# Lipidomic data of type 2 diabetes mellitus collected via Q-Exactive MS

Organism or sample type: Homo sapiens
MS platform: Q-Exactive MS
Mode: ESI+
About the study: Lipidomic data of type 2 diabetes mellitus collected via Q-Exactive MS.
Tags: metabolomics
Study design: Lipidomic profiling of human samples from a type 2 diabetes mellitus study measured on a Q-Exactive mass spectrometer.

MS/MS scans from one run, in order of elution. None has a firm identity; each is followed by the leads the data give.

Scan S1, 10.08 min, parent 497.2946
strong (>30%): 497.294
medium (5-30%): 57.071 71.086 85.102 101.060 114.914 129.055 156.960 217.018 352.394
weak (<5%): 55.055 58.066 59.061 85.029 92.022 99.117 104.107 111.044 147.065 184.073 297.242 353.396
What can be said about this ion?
Fragments with one fitting formula: 129.055 C6H9O3+, 111.044 C6H7O2+, 104.107 C5H14NO+, 101.060 C5H9O2+, 99.117 C7H15+, 85.102 C6H13+, 85.029 C4H5O2+, 71.086 C5H11+.

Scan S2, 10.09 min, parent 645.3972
strong (>30%): 645.396 [precursor]
medium (5-30%): 187.037 [C9H8NaO3+] 379.100 [C16H20NaO9+] 450.502 454.341
weak (<5%): 59.061 60.090 113.021 [C3H6NaO3+] 125.021 [C4H6NaO3+] 141.107 188.044 [C9H9NaO3+•] 195.035 213.036 451.508 453.332 455.346 495.295
Best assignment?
Tentative composition C35H58NaO9+.

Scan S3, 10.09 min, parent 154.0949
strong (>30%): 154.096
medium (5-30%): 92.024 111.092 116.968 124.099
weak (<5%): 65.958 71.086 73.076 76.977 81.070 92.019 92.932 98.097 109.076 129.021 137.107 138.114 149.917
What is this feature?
Fragments with one fitting formula: 73.076 C3H9N2+.
